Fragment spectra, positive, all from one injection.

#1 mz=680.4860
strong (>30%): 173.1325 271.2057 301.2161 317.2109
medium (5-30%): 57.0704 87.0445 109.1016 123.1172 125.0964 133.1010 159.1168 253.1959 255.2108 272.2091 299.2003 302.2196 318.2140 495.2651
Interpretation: Tentative composition C42H66NO6+. Retention time: 5.8 min.
Peaks: m/z 57.0704 C4H9+; m/z 87.0445 C4H7O2+; m/z 109.1016 C8H13+; m/z 123.1172 C9H15+; m/z 125.0964 C8H13O+; m/z 133.1010 C10H13+; m/z 159.1168 C12H15+; m/z 173.1325 C13H17+; m/z 253.1959 C19H25+; m/z 255.2108 C19H27+; m/z 271.2057 C19H27O+; m/z 299.2003 C20H27O2+; m/z 301.2161 C20H29O2+; m/z 317.2109 C20H29O3+

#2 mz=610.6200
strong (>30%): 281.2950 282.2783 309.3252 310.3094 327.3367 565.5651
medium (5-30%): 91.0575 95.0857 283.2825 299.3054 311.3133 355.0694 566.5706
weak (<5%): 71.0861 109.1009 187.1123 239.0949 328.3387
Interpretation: Precursor loses C2H7N to 565.5651. By mass alone: 95.0857 C7H11+. Retention time: 5.8 min.

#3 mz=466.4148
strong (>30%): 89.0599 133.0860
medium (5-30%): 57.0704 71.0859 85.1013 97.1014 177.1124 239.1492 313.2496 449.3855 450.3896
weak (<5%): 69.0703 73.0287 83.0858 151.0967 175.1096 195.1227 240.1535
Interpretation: By mass alone: 97.1014 C7H13+, 89.0599 C4H9O2+, 85.1013 C6H13+, 71.0859 C5H11+, 57.0704 C4H9+. Commonly read as 89.0599 (polyethylene glycol unit), though other structures fit. Retention time: 5.8 min.

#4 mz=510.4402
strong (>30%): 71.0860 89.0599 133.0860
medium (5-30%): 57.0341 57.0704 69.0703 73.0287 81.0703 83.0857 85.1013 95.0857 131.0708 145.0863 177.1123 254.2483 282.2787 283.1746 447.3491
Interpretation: [M+NH4]+ of C27H56O7; a weak lead is CCCCCCCCCCCCCCCOCCOCCOCCOCCOCCOCCO or something close to it. Class: Organooxygen compounds. Retention time: 5.8 min.
Ranked candidates for C27H56O7 [M+NH4]+: CCCCCCCCCCCCCCCOCCOCCOCCOCCOCCOCCO 0.63; something else 0.37
Peaks: m/z 57.0341 C3H5O+; m/z 57.0704 C4H9+; m/z 69.0703 C5H9+; m/z 71.0860 C5H11+; m/z 73.0287 C3H5O2+; m/z 81.0703 C6H9+; m/z 83.0857 C6H11+; m/z 85.1013 C6H13+; m/z 95.0857 C7H11+; m/z 131.0708 C6H11O3+; m/z 145.0863 C7H13O3+; m/z 254.2483 C16H32NO+; m/z 283.1746 C12H27O7+

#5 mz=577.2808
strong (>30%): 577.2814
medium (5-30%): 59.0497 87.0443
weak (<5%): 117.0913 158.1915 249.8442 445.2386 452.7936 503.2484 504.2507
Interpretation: Tentative composition C35H37N4O4+. Retention time: 5.8 min.
Ranked candidates for C35H36N4O4 [M+H]+: C=CC1=C(C)C2=NC1=CC1=NC(=CC3=NC(=CC4=NC(=C2)C(C)=C4C)C(C)=C3CCC(=O)OC)C(CCC(=O)OC)=C1C (in silico) 0.13; something else 0.87
Peaks: m/z 59.0497 C3H7O+; m/z 87.0443 C4H7O2+; m/z 117.0913 C6H13O2+; m/z 158.1915 C10H24N+; m/z 445.2386 C30H29N4+; m/z 504.2507 C34H34NO3+ loss of CH3N3O; m/z 577.2814 C35H37N4O4+ precursor

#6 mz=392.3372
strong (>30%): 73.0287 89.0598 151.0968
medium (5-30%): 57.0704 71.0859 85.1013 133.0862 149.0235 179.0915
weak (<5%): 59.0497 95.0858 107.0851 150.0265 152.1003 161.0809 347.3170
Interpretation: Ion C21H46NO5+, likely [M+NH4]+ of C21H42O5; structure open. Retention time: 5.8 min.
Ranked candidates for C21H42O5 [M+NH4]+: CCCCCCCCCCCCCCOCCOCCOCCOC=O (in silico) 0.19; something else 0.81
Peaks: m/z 57.0704 C4H9+; m/z 71.0859 C5H11+; m/z 73.0287 C3H5O2+; m/z 85.1013 C6H13+; m/z 151.0968 C6H15O4+; m/z 179.0915 C7H15O5+

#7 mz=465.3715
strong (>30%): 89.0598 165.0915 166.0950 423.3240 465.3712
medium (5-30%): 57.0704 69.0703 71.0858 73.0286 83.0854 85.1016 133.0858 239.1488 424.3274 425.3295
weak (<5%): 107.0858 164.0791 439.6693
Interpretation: Precursor loses C3H6 to 423.3240. By mass alone: 107.0858 C8H11+, 89.0598 C4H9O2+, 85.1016 C6H13+, 83.0854 C6H11+, 73.0286 C3H5O2+, 71.0858 C5H11+, 69.0703 C5H9+, 57.0704 C4H9+. Commonly read as 89.0598 (polyethylene glycol unit), though other structures fit. Retention time: 5.8 min.

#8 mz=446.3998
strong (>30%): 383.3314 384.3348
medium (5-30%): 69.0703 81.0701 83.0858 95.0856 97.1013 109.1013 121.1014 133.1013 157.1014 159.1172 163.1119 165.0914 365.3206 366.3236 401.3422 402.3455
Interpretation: Precursor loses C2H7N to 401.3422. By mass alone: 159.1172 C12H15+, 157.1014 C12H13+, 133.1013 C10H13+, 121.1014 C9H13+, 109.1013 C8H13+, 97.1013 C7H13+, 95.0856 C7H11+, 83.0858 C6H11+, 81.0701 C6H9+, 69.0703 C5H9+. Retention time: 5.8 min.

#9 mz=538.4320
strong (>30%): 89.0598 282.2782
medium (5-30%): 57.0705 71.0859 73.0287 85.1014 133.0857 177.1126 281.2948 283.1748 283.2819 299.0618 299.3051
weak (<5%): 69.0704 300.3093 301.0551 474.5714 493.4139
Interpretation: Tentative composition C28H60NO8+. Retention time: 5.9 min.
Peaks: m/z 57.0705 C4H9+; m/z 71.0859 C5H11+; m/z 73.0287 C3H5O2+; m/z 85.1014 C6H13+; m/z 282.2782 C18H36NO+; m/z 283.1748 C12H27O7+

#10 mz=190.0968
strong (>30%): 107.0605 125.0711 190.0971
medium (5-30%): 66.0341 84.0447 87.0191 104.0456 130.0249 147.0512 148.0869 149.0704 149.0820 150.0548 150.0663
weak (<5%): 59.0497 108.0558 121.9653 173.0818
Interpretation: Ion C10H12N3O+, likely [M+H]+ of C10H11N3O; structure open. This scan alone may not settle the call. Retention time: 5.9 min.
Ranked candidates for C10H11N3O [M+H]+: Cc1cc(C)n2c(=O)cc(C)nc2n1 (in silico) 0.16; something else 0.84
Peaks: m/z 59.0497 C3H7O+; m/z 66.0341 C4H4N+; m/z 84.0447 C4H6NO+; m/z 107.0605 C6H7N2+ loss of C4H5NO; m/z 108.0558 C5H6N3+ loss of C5H6O; m/z 125.0711 C6H9N2O+ loss of C4H3N; m/z 148.0869 C8H10N3+ loss of C2H2O; m/z 149.0704 C8H9N2O+ loss of C2H3N; m/z 150.0663 C7H8N3O+ loss of C3H4; m/z 190.0971 C10H12N3O+ precursor

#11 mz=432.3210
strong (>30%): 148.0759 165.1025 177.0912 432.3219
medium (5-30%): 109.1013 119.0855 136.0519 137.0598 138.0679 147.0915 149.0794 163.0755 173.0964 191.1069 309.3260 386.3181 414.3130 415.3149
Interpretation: Formula candidates: C25H42N3O3+, score 0.86. The first would be C25H41N3O3 as [M+H]+. Assuming C25H42N3O3+: fragment formulas: 414.3130 C25H40N3O2+, 386.3181 C24H40N3O+, 191.1069 C12H15O2+, 177.0912 C11H13O2+, 173.0964 C12H13O+, 165.1025 C9H13N2O+, 163.0755 C10H11O2+, 148.0759 C9H10NO+, 147.0915 C9H11N2+, 137.0598 C8H9O2+, 119.0855 C9H11+, 109.1013 C8H13+. Retention time: 5.9 min.

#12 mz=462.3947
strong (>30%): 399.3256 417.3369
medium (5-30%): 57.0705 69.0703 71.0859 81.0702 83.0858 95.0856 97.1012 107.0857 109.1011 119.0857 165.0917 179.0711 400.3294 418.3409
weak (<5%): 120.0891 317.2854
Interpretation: Tentative composition C29H52NO3+. This ion alone may not settle the call. Retention time: 5.9 min.
Peaks: m/z 57.0705 C4H9+; m/z 69.0703 C5H9+; m/z 71.0859 C5H11+; m/z 81.0702 C6H9+; m/z 83.0858 C6H11+; m/z 95.0856 C7H11+; m/z 97.1012 C7H13+; m/z 107.0857 C8H11+; m/z 109.1011 C8H13+; m/z 119.0857 C9H11+; m/z 165.0917 C10H13O2+; m/z 179.0711 C10H11O3+; m/z 317.2854 C22H37O+; m/z 399.3256 C27H43O2+ loss of C2H9NO; m/z 417.3369 C27H45O3+ loss of C2H7N

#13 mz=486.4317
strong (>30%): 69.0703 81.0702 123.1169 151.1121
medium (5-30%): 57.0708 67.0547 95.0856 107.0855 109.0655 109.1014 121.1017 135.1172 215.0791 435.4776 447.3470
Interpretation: Tentative composition C32H56NO2+. Retention time: 5.9 min.
Peaks: m/z 57.0708 C4H9+; m/z 67.0547 C5H7+; m/z 69.0703 C5H9+; m/z 81.0702 C6H9+; m/z 95.0856 C7H11+; m/z 107.0855 C8H11+; m/z 109.0655 C7H9O+; m/z 109.1014 C8H13+; m/z 121.1017 C9H13+; m/z 123.1169 C9H15+; m/z 135.1172 C10H15+; m/z 151.1121 C10H15O+

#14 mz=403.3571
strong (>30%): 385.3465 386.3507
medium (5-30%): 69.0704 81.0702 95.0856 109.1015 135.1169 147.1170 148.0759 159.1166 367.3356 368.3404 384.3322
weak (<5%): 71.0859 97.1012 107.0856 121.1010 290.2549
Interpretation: Tentative composition C27H47O2+. Retention time: 5.9 min.
Ranked candidates for C27H46O2 [M+H]+: 7alpha-Hydroxycholesterol, CC(C)CCCC(C)C1CCC2C3C(O)C=C4CC(O)CCC4(C)C3CCC12C 0.27; CC(C)CCCC(C)C1CCC2(O)C3CC=C4CC(O)CCC4(C)C3CCC12C 0.13; 5Alpha-Cholestan-3Beta-Ol-6-One, CC(C)CCCC(C)C1CCC2C3CC(=O)C4CC(O)CCC4(C)C3CCC12C 0.08; CCCCCCCCC1CCC2C3CC(=O)C4CC(O)CCC4(C)C3CCC12C 0.05; 5a-hydroxy-6-ketocholestane, CC(C)CCCC(C)C1CCC2C3CC(=O)C4(O)CCCCC4(C)C3CCC12C 0.03; something else 0.44
Peaks: m/z 69.0704 C5H9+; m/z 81.0702 C6H9+; m/z 95.0856 C7H11+; m/z 109.1015 C8H13+; m/z 135.1169 C10H15+; m/z 147.1170 C11H15+; m/z 159.1166 C12H15+; m/z 367.3356 C27H43+ loss of 2 H2O; m/z 385.3465 C27H45O+ loss of H2O

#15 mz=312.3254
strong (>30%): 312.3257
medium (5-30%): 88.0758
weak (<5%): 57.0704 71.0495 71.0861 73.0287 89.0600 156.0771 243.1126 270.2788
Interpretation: [M+H]+ of C20H41NO; a weak lead is N-hexadecylbutanamide, CCCCCCCCCCCCCCCCNC(=O)CCC or something close to it. Retention time: 5.9 min.
Ranked candidates for C20H41NO [M+H]+: N-hexadecylbutanamide, CCCCCCCCCCCCCCCCNC(=O)CCC 0.35; N-hexadecyl-2-methylpropanamide, CCCCCCCCCCCCCCCCNC(=O)C(C)C 0.04; something else 0.61
Peaks: m/z 57.0704 C4H9+; m/z 71.0495 C4H7O+; m/z 71.0861 C5H11+; m/z 88.0758 C4H10NO+; m/z 270.2788 C17H36NO+ loss of C3H6; m/z 312.3257 C20H42NO+ precursor

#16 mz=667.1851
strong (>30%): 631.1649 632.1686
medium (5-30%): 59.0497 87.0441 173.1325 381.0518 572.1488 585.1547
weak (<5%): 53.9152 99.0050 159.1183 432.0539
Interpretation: Formula candidates: C28H36NaO17+, score 0.31. Precursor loses 2 H2O to 631.1649. By mass alone: 173.1325 C13H17+, 87.0441 C4H7O2+, 59.0497 C3H7O+. Retention time: 5.9 min.

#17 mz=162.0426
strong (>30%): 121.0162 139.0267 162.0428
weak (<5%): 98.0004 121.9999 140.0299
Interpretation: Reads as calcium adduct ion (CaC2H10N4O2+). Retention time: 5.9 min.

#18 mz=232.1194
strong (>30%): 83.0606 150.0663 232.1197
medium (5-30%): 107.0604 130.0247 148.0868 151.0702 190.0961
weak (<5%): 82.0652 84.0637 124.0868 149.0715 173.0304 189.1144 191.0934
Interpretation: Ion C11H14N5O+, likely [M+H]+ of C11H13N5O; structure open. Retention time: 5.9 min.
Peaks: m/z 83.0606 C4H7N2+; m/z 107.0604 C6H7N2+; m/z 148.0868 C8H10N3+ loss of C3H4N2O; m/z 149.0715 C8H9N2O+ loss of C3H5N3; m/z 150.0663 C7H8N3O+ loss of C4H6N2; m/z 232.1197 C11H14N5O+ precursor

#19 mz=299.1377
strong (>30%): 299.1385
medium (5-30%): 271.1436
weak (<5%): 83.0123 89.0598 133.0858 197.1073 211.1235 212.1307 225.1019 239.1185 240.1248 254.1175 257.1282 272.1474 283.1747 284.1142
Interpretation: Ion C17H19N2O3+, likely [M+H]+ of C17H18N2O3; structure open. This scan alone may not settle the call. Retention time: 5.9 min.
Peaks: m/z 83.0123 C4H3O2+; m/z 197.1073 C13H13N2+; m/z 211.1235 C14H15N2+ loss of C3H4O3; m/z 212.1307 C14H16N2+•; m/z 225.1019 C14H13N2O+ loss of C3H6O2; m/z 239.1185 C15H15N2O+ loss of C2H4O2; m/z 240.1248 C15H16N2O+•; m/z 254.1175 C16H16NO2+ loss of CH3NO; m/z 257.1282 C15H17N2O2+ loss of C2H2O; m/z 271.1436 C16H19N2O2+ loss of CO; m/z 284.1142 C16H16N2O3+•; m/z 299.1385 C17H19N2O3+ precursor

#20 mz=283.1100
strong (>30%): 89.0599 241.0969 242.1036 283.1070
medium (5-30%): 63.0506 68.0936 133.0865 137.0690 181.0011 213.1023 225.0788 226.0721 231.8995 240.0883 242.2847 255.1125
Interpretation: Ion C16H15N2O3+, likely [M+H]+ of C16H14N2O3; structure open. Retention time: 6.0 min.
Peaks: m/z 213.1023 C13H13N2O+ loss of C3H2O2; m/z 225.0788 C14H11NO2+•; m/z 241.0969 C14H13N2O2+ loss of C2H2O; m/z 242.1036 C14H14N2O2+•; m/z 255.1125 C15H15N2O2+ loss of CO; m/z 283.1070 C16H15N2O3+ precursor

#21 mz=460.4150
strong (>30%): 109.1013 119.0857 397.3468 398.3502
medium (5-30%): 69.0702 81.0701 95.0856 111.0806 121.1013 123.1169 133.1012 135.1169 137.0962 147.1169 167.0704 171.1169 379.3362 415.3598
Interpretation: Ion C30H54NO2+, likely [M+NH4]+ of C30H50O2; structure open. Retention time: 6.0 min.
Peaks: m/z 69.0702 C5H9+; m/z 81.0701 C6H9+; m/z 95.0856 C7H11+; m/z 109.1013 C8H13+; m/z 111.0806 C7H11O+; m/z 119.0857 C9H11+; m/z 121.1013 C9H13+; m/z 123.1169 C9H15+; m/z 133.1012 C10H13+; m/z 135.1169 C10H15+; m/z 137.0962 C9H13O+; m/z 147.1169 C11H15+; m/z 171.1169 C13H15+; m/z 379.3362 C28H43+ loss of C2H11NO2; m/z 397.3468 C28H45O+ loss of C2H9NO; m/z 415.3598 C28H47O2+ loss of C2H7N

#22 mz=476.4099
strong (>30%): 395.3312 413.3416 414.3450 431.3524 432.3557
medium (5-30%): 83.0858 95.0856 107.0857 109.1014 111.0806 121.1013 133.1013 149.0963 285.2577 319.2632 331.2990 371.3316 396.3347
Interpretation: Tentative composition C30H54NO3+. Retention time: 6.0 min.
Peaks: m/z 83.0858 C6H11+; m/z 95.0856 C7H11+; m/z 107.0857 C8H11+; m/z 109.1014 C8H13+; m/z 111.0806 C7H11O+; m/z 121.1013 C9H13+; m/z 133.1013 C10H13+; m/z 149.0963 C10H13O+; m/z 285.2577 C21H33+; m/z 319.2632 C21H35O2+; m/z 331.2990 C23H39O+; m/z 371.3316 C26H43O+; m/z 395.3312 C28H43O+ loss of C2H11NO2; m/z 413.3416 C28H45O2+ loss of C2H9NO; m/z 431.3524 C28H47O3+ loss of C2H7N

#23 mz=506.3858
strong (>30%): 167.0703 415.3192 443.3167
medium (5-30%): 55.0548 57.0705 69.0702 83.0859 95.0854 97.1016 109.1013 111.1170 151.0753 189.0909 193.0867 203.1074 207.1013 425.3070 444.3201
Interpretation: Tentative composition C30H52NO5+. Retention time: 6.0 min.
Peaks: m/z 55.0548 C4H7+; m/z 57.0705 C4H9+; m/z 69.0702 C5H9+; m/z 83.0859 C6H11+; m/z 95.0854 C7H11+; m/z 97.1016 C7H13+; m/z 109.1013 C8H13+; m/z 111.1170 C8H15+; m/z 151.0753 C9H11O2+; m/z 167.0703 C9H11O3+; m/z 189.0909 C12H13O2+; m/z 193.0867 C11H13O3+; m/z 203.1074 C13H15O2+; m/z 207.1013 C12H15O3+; m/z 415.3192 C27H43O3+ loss of C3H9NO2; m/z 425.3070 C28H41O3+ loss of C2H11NO2; m/z 443.3167 C28H43O4+ loss of C2H9NO

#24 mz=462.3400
strong (>30%): 69.0704 81.0701 83.0859 95.0856 109.1011 119.0856 121.1014 151.0751 167.0703 399.3631
medium (5-30%): 97.1014 107.0858 123.1170 135.1167 139.0754 177.0912 413.3412 443.3172
Interpretation: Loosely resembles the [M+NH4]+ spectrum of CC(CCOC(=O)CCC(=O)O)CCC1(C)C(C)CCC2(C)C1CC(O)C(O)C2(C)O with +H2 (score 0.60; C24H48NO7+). By mass alone: 135.1167 C10H15+, 123.1170 C9H15+, 121.1014 C9H13+, 119.0856 C9H11+, 109.1011 C8H13+, 107.0858 C8H11+, 97.1014 C7H13+, 95.0856 C7H11+, 83.0859 C6H11+, 81.0701 C6H9+, 69.0704 C5H9+. Retention time: 6.0 min.

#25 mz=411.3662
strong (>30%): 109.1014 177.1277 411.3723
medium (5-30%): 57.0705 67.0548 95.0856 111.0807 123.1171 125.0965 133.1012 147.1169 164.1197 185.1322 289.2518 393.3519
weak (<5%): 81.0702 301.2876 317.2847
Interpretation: By mass alone: 147.1169 C11H15+, 133.1012 C10H13+, 123.1171 C9H15+, 109.1014 C8H13+, 95.0856 C7H11+, 67.0548 C5H7+, 57.0705 C4H9+. Retention time: 6.0 min.

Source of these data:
Organism or sample type: Rattus norvegicus
Mass spectrometer: Q Exactive
Material: feces
Data set: ONR RatStudy
Keywords: Sleep Deprivation
